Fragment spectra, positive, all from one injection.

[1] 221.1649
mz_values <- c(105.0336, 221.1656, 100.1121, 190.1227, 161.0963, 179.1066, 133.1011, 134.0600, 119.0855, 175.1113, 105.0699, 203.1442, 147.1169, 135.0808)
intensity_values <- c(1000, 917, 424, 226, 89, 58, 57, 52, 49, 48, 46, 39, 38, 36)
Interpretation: Ion C13H21N2O+, likely [M+H]+ of C13H20N2O; structure open. Class: Benzene and substituted derivatives. Eluted at 105 s.
Chance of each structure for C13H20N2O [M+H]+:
- 32% N-[5-(methylamino)pentyl]benzamide, CNCCCCCNC(=O)c1ccccc1
- 14% N-(6-aminohexyl)benzamide, NCCCCCCNC(=O)c1ccccc1
- 3% N-[4-(dimethylamino)butyl]benzamide, CN(C)CCCCNC(=O)c1ccccc1 (in silico)
- 51% something else
Assigned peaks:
- m/z 221.1656 precursor
- m/z 190.1227 C12H16NO+ (loss of CH5N)
- m/z 175.1113 C12H15O+ (loss of CH6N2)
- m/z 161.0963 C11H13O+ (loss of C2H8N2)
- m/z 134.0600 C8H8NO+ (loss of C5H13N)
- m/z 119.0855 C9H11+ (loss of C4H10N2O)
- m/z 105.0699 C8H9+ (loss of C5H12N2O)
- m/z 105.0336 C7H5O+ (loss of C6H16N2)
- m/z 100.1121 C6H14N+ (loss of C7H7NO)

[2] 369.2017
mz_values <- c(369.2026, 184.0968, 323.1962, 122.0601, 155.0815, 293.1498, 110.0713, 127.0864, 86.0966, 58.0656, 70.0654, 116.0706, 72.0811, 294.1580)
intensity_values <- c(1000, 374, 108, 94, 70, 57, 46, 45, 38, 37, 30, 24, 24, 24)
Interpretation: Tentative composition C18H29N2O6+. Eluted at 102 s.
Chance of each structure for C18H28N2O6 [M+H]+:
- 15% CCOC(=O)C1CCN(C(=O)C(=O)N2CCC(C(=O)OCC)CC2)CC1
- 85% something else
Assigned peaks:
- m/z 369.2026 precursor
- m/z 323.1962 C17H27N2O4+ (loss of CH2O2)
- m/z 293.1498 C15H21N2O4+ (loss of C3H8O2)
- m/z 184.0968 C9H14NO3+ (loss of C9H15NO3)
- m/z 155.0815 C7H11N2O2+
- m/z 127.0864 C6H11N2O+
- m/z 122.0601 C7H8NO+
- m/z 116.0706 C5H10NO2+
- m/z 86.0966 C5H12N+
- m/z 72.0811 C4H10N+
- m/z 70.0654 C4H8N+
- m/z 58.0656 C3H8N+

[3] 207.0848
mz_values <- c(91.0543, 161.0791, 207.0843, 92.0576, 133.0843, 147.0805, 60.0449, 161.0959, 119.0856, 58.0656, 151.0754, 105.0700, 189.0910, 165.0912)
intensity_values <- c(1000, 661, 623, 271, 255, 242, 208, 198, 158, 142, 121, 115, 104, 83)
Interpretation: Tentative composition C11H12NO3+. The selected precursor is its M+1 isotope peak. Eluted at 105 s.

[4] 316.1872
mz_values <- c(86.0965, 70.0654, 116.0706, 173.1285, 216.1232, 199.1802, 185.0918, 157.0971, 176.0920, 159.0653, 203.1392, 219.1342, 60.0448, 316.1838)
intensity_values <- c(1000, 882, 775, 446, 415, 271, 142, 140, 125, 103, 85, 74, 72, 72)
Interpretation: [M+H]+ of C14H25N3O5; a weak lead is Ser-Leu-Pro, CC(C)CC(NC(=O)C(N)CO)C(=O)N1CCCC1C(=O)O or something close to it. Class: Carboxylic acids and derivatives. Eluted at 94 s.
Chance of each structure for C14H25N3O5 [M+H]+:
- 17% Ser-Ile-Pro, CCC(C)C(NC(=O)C(N)CO)C(=O)N1CCCC1C(=O)O
- 5% Ser-Leu-Pro, CC(C)CC(NC(=O)C(N)CO)C(=O)N1CCCC1C(=O)O
- 5% Ile-Ser-Pro, CCC(C)C(N)C(=O)NC(CO)C(=O)N1CCCC1C(=O)O
- 73% something else
Assigned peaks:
- m/z 316.1838 precursor
- m/z 219.1342 C9H19N2O4+ (loss of C5H7NO)
- m/z 216.1232 C10H18NO4+ (loss of C4H8N2O)
- m/z 203.1392 C9H19N2O3+ (loss of C5H7NO2)
- m/z 199.1802 C11H23N2O+ (loss of C3H3NO4)
- m/z 185.0918 C8H13N2O3+ (loss of C6H13NO2)
- m/z 176.0920 C7H14NO4+ (loss of C7H12N2O)
- m/z 173.1285 C8H17N2O2+ (loss of C6H9NO3)
- m/z 159.0653 C7H11O4+ (loss of C7H15N3O)
- m/z 157.0971 C7H13N2O2+ (loss of C7H13NO3)
- m/z 116.0706 C5H10NO2+
- m/z 86.0965 C5H12N+
- m/z 70.0654 C4H8N+
- m/z 60.0448 C2H6NO+

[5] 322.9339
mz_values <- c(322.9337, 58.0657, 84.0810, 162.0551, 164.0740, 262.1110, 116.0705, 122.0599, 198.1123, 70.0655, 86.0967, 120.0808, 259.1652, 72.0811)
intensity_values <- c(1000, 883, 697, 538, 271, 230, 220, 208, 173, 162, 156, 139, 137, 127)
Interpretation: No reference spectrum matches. Formula: undetermined. By mass alone: 122.0599 C7H8NO+, 120.0808 C8H10N+, 116.0705 C5H10NO2+, 86.0967 C5H12N+, 84.0810 C5H10N+, 72.0811 C4H10N+, 70.0655 C4H8N+. Possible markers: 120.0808 (phenylalanine immonium), 86.0967 (leucine or isoleucine immonium), 84.0810 (lysine or pipecolate immonium). Eluted at 78 s.

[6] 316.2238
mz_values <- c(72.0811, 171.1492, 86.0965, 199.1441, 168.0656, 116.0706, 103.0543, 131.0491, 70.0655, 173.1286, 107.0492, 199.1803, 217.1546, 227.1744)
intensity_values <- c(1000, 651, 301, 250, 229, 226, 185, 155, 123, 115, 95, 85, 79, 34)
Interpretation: [M+H]+ of C15H29N3O4; a weak lead is CC(C)C(N)C(=O)NC(C(=O)NC(C(=O)O)C(C)C)C(C)C or something close to it. Class: Polypeptides. Eluted at 108 s.
Chance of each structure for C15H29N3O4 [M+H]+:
- 68% CC(C)C(N)C(=O)NC(C(=O)NC(C(=O)O)C(C)C)C(C)C
- 32% something else
Assigned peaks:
- m/z 217.1546 C10H21N2O3+ (loss of C5H9NO)
- m/z 199.1803 C11H23N2O+ (loss of C4H7NO3)
- m/z 199.1441 C10H19N2O2+ (loss of C5H11NO2)
- m/z 173.1286 C8H17N2O2+ (loss of C7H13NO2)
- m/z 171.1492 C9H19N2O+ (loss of C6H11NO3)
- m/z 168.0656 C8H10NO3+ (loss of C7H20N2O)
- m/z 131.0491 C9H7O+ (loss of C6H23N3O3)
- m/z 116.0706 C5H10NO2+
- m/z 107.0492 C7H7O+
- m/z 103.0543 C8H7+
- m/z 86.0965 C5H12N+
- m/z 72.0811 C4H10N+
- m/z 70.0655 C4H8N+

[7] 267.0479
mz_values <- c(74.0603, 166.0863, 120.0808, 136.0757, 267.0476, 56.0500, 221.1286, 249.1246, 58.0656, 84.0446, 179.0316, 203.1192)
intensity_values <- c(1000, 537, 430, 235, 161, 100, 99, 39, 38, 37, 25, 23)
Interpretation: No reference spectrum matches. Formula: undetermined. By mass alone: 74.0603 C3H8NO+, 56.0500 C3H6N+. Eluted at 52 s.

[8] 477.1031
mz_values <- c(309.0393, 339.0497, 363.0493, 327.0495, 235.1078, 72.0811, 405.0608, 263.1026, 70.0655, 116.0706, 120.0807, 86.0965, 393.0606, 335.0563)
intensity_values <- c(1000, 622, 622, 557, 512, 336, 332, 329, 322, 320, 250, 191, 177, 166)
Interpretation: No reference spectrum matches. Formula: undetermined. By mass alone: 120.0807 C8H10N+, 116.0706 C5H10NO2+, 86.0965 C5H12N+, 72.0811 C4H10N+, 70.0655 C4H8N+. Possible markers: 120.0807 (phenylalanine immonium), 86.0965 (leucine or isoleucine immonium), 70.0655 (proline immonium). Eluted at 170 s.

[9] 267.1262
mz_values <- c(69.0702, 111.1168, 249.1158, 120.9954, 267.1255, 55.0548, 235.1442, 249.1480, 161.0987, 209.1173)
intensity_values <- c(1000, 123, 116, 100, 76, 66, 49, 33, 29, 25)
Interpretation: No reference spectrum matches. Ranked ion formulas (unconfirmed): C11H23O5S+ 0.49. Mass differences fit H2O to 249.1158. By mass alone: 111.1168 C8H15+, 69.0702 C5H9+. Eluted at 179 s.

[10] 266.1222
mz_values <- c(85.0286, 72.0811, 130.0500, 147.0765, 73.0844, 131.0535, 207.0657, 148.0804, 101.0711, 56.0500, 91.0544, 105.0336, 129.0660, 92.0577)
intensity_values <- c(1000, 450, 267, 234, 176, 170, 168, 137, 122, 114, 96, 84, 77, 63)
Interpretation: Likely Phenylacetylglutamine, NC(=O)CCC(NC(=O)Cc1ccccc1)C(=O)O (C13H16N2O4, [M+H]+). Class: Carboxylic acids and derivatives. The selected precursor is its M+1 isotope peak. Eluted at 123 s.

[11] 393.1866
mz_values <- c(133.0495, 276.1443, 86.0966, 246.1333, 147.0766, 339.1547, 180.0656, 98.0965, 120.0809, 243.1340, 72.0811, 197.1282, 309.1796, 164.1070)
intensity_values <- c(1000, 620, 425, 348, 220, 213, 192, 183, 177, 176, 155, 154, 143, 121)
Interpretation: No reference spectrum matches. Formula: undetermined. Mass differences fit 3 H2O to 339.1547. By mass alone: 164.1070 C10H14NO+, 147.0766 C5H11N2O3+, 133.0495 C5H9O4+, 120.0809 C8H10N+, 98.0965 C6H12N+, 86.0966 C5H12N+, 72.0811 C4H10N+. Possible markers: 120.0809 (phenylalanine immonium), 86.0966 (leucine or isoleucine immonium). Eluted at 45 s.

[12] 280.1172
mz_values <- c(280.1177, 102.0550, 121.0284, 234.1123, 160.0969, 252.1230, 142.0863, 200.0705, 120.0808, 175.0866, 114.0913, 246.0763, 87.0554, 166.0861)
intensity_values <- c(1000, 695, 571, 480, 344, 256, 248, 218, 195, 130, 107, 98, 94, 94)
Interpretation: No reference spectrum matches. Ranked ion formulas (unconfirmed): C14H18NO5+ 0.88. If right, neutral C14H17NO5, [M+H]+. Under C14H18NO5+: fragments: 252.1230 C13H18NO4+, 246.0763 C13H12NO4+, 234.1123 C13H16NO3+, 200.0705 C12H10NO2+, 166.0861 C9H12NO2+, 160.0969 C7H14NO3+, 142.0863 C7H12NO2+, 121.0284 C7H5O2+, 120.0808 C8H10N+, 114.0913 C6H12NO+, 102.0550 C4H8NO2+. Mass differences fit CO to 252.1230, CH2O2 to 234.1123. Eluted at 55 s.

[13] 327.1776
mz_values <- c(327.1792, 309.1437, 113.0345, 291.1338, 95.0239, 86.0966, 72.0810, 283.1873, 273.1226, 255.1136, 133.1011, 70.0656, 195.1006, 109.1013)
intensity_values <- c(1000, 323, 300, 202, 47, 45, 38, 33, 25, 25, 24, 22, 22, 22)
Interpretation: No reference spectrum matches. Formula: undetermined. Mass differences fit CO2 to 283.1873. By mass alone: 113.0345 C4H5N2O2+, 109.1013 C8H13+, 95.0239 C4H3N2O+, 86.0966 C5H12N+, 72.0810 C4H10N+, 70.0656 C4H8N+. Eluted at 161 s.

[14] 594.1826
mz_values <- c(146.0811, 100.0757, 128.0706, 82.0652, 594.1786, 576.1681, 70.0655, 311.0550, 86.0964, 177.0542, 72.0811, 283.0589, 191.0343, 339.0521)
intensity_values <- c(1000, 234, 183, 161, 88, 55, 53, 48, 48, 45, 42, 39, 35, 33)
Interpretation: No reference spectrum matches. Formula: undetermined. By mass alone: 146.0811 C6H12NO3+, 128.0706 C6H10NO2+, 100.0757 C5H10NO+, 82.0652 C5H8N+, 70.0655 C4H8N+. Eluted at 153 s.

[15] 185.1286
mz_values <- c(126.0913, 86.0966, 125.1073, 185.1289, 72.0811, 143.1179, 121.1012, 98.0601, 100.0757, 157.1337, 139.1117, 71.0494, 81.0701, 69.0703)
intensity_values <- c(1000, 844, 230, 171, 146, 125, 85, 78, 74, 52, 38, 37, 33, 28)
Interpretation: Ion C9H17N2O2+, likely [M+H]+ of C9H16N2O2; structure open. Eluted at 39 s.
Chance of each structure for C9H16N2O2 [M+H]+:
- 22% N-[3-(2-oxopyrrolidin-1-yl)propyl]acetamide, CC(=O)NCCCN1CCCC1=O
- 3% N-(4-acetamidobutyl)prop-2-enamide, C=CC(=O)NCCCCNC(C)=O (in silico)
- 75% something else
Assigned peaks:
- m/z 185.1289 precursor
- m/z 157.1337 C8H17N2O+ (loss of CO)
- m/z 143.1179 C7H15N2O+ (loss of C2H2O)
- m/z 126.0913 C7H12NO+ (loss of C2H5NO)
- m/z 125.1073 C7H13N2+ (loss of C2H4O2)
- m/z 100.0757 C5H10NO+ (loss of C4H7NO)
- m/z 98.0601 C5H8NO+ (loss of C4H9NO)
- m/z 86.0966 C5H12N+ (loss of C4H5NO2)
- m/z 72.0811 C4H10N+ (loss of C5H7NO2)

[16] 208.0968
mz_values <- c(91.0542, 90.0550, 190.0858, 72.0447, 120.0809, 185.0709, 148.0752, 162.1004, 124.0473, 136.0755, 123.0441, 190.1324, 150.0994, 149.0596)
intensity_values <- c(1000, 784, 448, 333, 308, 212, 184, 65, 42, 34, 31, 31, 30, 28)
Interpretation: Likely phenylacetyl-beta-alanine, O=C(O)CCNC(=O)Cc1ccccc1 (C11H13NO3, [M+H]+). Class: Carboxylic acids and derivatives. Eluted at 145 s.
Chance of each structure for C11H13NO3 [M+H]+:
- 71% phenylacetyl-beta-alanine, O=C(O)CCNC(=O)Cc1ccccc1
- 29% something else
Assigned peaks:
- m/z 190.0858 C11H12NO2+ (loss of H2O)
- m/z 148.0752 C9H10NO+ (*CNC(=O)Cc1ccccc1)
- m/z 120.0809 C8H10N+ (loss of C3H4O3)
- m/z 91.0542 C7H7+ benzyl/tropylium
- m/z 90.0550 C3H8NO2+ (loss of C8H6O)
- m/z 72.0447 C3H6NO+ (loss of C8H8O2)

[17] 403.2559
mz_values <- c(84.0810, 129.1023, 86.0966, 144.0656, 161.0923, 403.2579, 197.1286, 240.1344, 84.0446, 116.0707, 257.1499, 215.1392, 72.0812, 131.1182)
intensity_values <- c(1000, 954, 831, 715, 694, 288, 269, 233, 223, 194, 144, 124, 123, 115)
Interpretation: Ion C18H35N4O6+, likely [M+H]+ of C18H34N4O6; structure open. This scan alone may not settle the call. Eluted at 74 s.
Assigned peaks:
- m/z 403.2579 precursor
- m/z 257.1499 C12H21N2O4+ (loss of C6H14N2O2)
- m/z 240.1344 C11H18N3O3+ (loss of C7H17NO3)
- m/z 215.1392 C10H19N2O3+ (loss of C8H16N2O3)
- m/z 197.1286 C10H17N2O2+
- m/z 161.0923 C6H13N2O3+
- m/z 144.0656 C6H10NO3+
- m/z 131.1182 C6H15N2O+
- m/z 129.1023 C6H13N2O+
- m/z 116.0707 C5H10NO2+
- m/z 86.0966 C5H12N+
- m/z 84.0810 C5H10N+
- m/z 84.0446 C4H6NO+
- m/z 72.0812 C4H10N+

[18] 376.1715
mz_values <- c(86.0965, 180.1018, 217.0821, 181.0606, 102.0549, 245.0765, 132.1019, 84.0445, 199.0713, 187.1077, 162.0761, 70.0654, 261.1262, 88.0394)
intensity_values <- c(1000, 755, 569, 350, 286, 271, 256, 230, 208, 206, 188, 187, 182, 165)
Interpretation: Tentative composition C15H26N3O8+. Eluted at 55 s.
Chance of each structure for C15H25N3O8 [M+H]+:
- 11% Asp-Glu-Leu, CC(C)CC(NC(=O)C(CCC(=O)O)NC(=O)C(N)CC(=O)O)C(=O)O
- 11% Asp-Glu-Ile, CCC(C)C(NC(=O)C(CCC(=O)O)NC(=O)C(N)CC(=O)O)C(=O)O
- 10% Glu-Asp-Leu, CC(C)CC(NC(=O)C(CC(=O)O)NC(=O)C(N)CCC(=O)O)C(=O)O
- 10% Glu-Asp-Ile, CCC(C)C(NC(=O)C(CC(=O)O)NC(=O)C(N)CCC(=O)O)C(=O)O
- 4% Leu-Asp-Glu, CC(C)CC(N)C(=O)NC(CC(=O)O)C(=O)NC(CCC(=O)O)C(=O)O
- 54% something else
Assigned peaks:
- m/z 245.0765 C9H13N2O6+ (loss of C6H13NO2)
- m/z 217.0821 C8H13N2O5+ (loss of C7H13NO3)
- m/z 199.0713 C8H11N2O4+ (loss of C7H15NO4)
- m/z 187.1077 C8H15N2O3+ (loss of C7H11NO5)
- m/z 181.0606 C8H9N2O3+ (loss of C7H17NO5)
- m/z 180.1018 C10H14NO2+ (loss of C5H12N2O6)
- m/z 162.0761 C6H12NO4+
- m/z 132.1019 C6H14NO2+
- m/z 102.0549 C4H8NO2+
- m/z 88.0394 C3H6NO2+
- m/z 86.0965 C5H12N+
- m/z 84.0445 C4H6NO+
- m/z 70.0654 C4H8N+

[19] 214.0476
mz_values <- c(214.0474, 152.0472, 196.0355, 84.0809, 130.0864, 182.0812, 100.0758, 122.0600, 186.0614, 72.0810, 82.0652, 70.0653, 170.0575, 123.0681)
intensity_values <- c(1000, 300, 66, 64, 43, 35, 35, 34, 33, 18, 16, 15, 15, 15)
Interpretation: Ion C7H13KNO4+, likely [M+K]+ of C7H13NO4; structure open. Another ion of the same compound would help confirm this. Eluted at 19 s.
Assigned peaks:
- m/z 214.0474 precursor
- m/z 170.0575 C6H13KNO2+ (loss of CO2)
- m/z 152.0472 C6H11KNO+ (loss of CH2O3)
- m/z 130.0864 C6H12NO2+ (loss of CHKO2)
- m/z 122.0600 C7H8NO+ (loss of H5KO3)
- m/z 100.0758 C5H10NO+ (loss of C2H3KO3)
- m/z 84.0809 C5H10N+ (loss of C2H3KO4)
- m/z 82.0652 C5H8N+ (loss of C2H5KO4)
- m/z 72.0810 C4H10N+ (loss of C3H3KO4)
- m/z 70.0653 C4H8N+ (loss of C3H5KO4)

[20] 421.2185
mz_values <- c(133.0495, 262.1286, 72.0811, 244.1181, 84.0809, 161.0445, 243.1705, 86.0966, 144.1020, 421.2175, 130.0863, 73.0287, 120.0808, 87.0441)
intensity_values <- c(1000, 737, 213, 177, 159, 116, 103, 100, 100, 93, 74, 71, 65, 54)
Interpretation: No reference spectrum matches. Formula: undetermined. By mass alone: 161.0445 C6H9O5+, 144.1020 C7H14NO2+, 133.0495 C5H9O4+, 130.0863 C6H12NO2+, 120.0808 C8H10N+, 87.0441 C4H7O2+, 86.0966 C5H12N+, 84.0809 C5H10N+, 73.0287 C3H5O2+, 72.0811 C4H10N+. Possible markers: 84.0809 (lysine or pipecolate immonium). Eluted at 155 s.

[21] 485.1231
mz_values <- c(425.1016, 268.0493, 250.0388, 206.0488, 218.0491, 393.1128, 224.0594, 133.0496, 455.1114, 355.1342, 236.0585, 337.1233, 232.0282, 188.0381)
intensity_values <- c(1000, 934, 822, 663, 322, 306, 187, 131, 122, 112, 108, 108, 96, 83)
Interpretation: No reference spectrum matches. Formula: undetermined. Mass differences fit C2H4O2 to 425.1016. By mass alone: 133.0496 C5H9O4+. Eluted at 99 s.

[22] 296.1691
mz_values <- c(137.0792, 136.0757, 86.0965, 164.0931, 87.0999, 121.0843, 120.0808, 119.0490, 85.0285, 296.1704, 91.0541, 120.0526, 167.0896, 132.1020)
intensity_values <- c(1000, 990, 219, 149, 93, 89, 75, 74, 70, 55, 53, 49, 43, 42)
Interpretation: Tentative composition C15H23N2O4+. The selected precursor is its M+1 isotope peak. Eluted at 82 s.

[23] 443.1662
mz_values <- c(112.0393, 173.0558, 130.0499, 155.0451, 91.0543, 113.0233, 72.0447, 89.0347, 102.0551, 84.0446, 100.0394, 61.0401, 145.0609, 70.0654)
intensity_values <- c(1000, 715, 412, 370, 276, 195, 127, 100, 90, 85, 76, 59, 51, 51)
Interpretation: Tentative composition C19H27N2O10+. Eluted at 143 s.
Assigned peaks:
- m/z 173.0558 C6H9N2O4+
- m/z 155.0451 C6H7N2O3+
- m/z 145.0609 C5H9N2O3+
- m/z 130.0499 C5H8NO3+
- m/z 113.0233 C5H5O3+
- m/z 112.0393 C5H6NO2+
- m/z 102.0551 C4H8NO2+
- m/z 100.0394 C4H6NO2+
- m/z 91.0543 C7H7+
- m/z 89.0347 C2H5N2O2+
- m/z 84.0446 C4H6NO+
- m/z 72.0447 C3H6NO+
- m/z 70.0654 C4H8N+

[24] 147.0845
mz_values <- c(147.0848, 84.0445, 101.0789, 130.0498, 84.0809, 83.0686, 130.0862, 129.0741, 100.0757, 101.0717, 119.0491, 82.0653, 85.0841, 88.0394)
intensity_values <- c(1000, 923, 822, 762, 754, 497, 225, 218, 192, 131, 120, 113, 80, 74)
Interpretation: Ion C6H12NO3+, likely [M+H]+ of C6H11NO3; structure open. The selected precursor is its M+1 isotope peak. Eluted at 22 s.

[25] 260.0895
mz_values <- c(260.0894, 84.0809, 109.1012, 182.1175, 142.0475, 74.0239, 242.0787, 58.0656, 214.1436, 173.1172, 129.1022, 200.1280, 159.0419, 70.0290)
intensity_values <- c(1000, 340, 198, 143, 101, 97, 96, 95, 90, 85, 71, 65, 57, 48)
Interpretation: Tentative composition C12H15NNaO4+. Eluted at 146 s.
Chance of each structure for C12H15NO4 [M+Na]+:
- 10% Cotarnine, COc1c2c(cc3c1C(O)N(C)CC3)OCO2
- 90% something else
Assigned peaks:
- m/z 260.0894 precursor
- m/z 242.0787 C12H13NNaO3+ (loss of H2O)
- m/z 159.0419 C8H8NaO2+ (loss of C4H7NO2)
- m/z 142.0475 C4H9NNaO3+ (loss of C8H6O)
- m/z 109.1012 C8H13+ (loss of C4H2NNaO4)
- m/z 84.0809 C5H10N+ (loss of C7H5NaO4)
- m/z 74.0239 C2H4NO2+ (loss of C10H11NaO2)
- m/z 70.0290 C3H4NO+ (loss of C9H11NaO3)
- m/z 58.0656 C3H8N+

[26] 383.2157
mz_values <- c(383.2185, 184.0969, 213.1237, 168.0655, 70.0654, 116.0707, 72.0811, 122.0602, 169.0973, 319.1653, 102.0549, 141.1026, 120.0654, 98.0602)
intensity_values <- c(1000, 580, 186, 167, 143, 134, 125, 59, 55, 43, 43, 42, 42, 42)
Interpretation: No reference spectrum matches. Formula: undetermined. By mass alone: 169.0973 C8H13N2O2+, 168.0655 C8H10NO3+, 141.1026 C7H13N2O+, 122.0602 C7H8NO+, 120.0654 C4H10NO3+, 116.0707 C5H10NO2+, 102.0549 C4H8NO2+, 98.0602 C5H8NO+, 72.0811 C4H10N+, 70.0654 C4H8N+. Possible markers: 70.0654 (proline immonium). Eluted at 79 s.

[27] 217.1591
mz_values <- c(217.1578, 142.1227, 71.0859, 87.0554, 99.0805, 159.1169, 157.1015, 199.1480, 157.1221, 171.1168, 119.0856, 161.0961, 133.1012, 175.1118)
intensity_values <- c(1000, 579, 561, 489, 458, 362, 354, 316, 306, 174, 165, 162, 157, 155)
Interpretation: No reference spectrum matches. Formula: undetermined. Mass differences fit H2O to 199.1480, C3H6 to 175.1118, C2H6O to 171.1168, C4H8 to 161.0961. By mass alone: 171.1168 C13H15+, 159.1169 C12H15+, 157.1015 C12H13+, 119.0856 C9H11+, 99.0805 C6H11O+, 71.0859 C5H11+. Eluted at 178 s.

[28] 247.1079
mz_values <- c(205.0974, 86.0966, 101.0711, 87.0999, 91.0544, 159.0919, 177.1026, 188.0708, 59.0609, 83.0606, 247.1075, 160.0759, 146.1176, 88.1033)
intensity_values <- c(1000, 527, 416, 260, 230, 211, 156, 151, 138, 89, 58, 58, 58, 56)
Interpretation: Ion C13H15N2O3+, likely [M+H]+ of C13H14N2O3; structure open. Eluted at 126 s.
Assigned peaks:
- m/z 247.1075 precursor
- m/z 205.0974 C11H13N2O2+ (loss of C2H2O)
- m/z 188.0708 C11H10NO2+ (loss of C2H5NO)
- m/z 177.1026 C10H13N2O+ (loss of C3H2O2)
- m/z 160.0759 C10H10NO+ (loss of C3H5NO2)
- m/z 159.0919 C10H11N2+ (loss of C3H4O3)
- m/z 101.0711 C4H9N2O+ (loss of C9H6O2)
- m/z 91.0544 C7H7+ (loss of C6H8N2O3)
- m/z 83.0606 C4H7N2+ (loss of C9H8O3)
- m/z 59.0609 C2H7N2+ (loss of C11H8O3)

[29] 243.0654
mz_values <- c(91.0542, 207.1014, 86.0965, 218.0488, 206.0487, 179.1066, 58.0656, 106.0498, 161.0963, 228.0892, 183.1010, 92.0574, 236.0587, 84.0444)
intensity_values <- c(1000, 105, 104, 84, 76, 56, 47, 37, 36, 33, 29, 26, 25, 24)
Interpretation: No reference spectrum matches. Formula: undetermined. By mass alone: 91.0542 C7H7+, 86.0965 C5H12N+. Possible markers: 91.0542 (benzyl or tropylium). Eluted at 95 s.

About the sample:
Source given for the study: environmental samples
Instrument: Q Exactive
Method: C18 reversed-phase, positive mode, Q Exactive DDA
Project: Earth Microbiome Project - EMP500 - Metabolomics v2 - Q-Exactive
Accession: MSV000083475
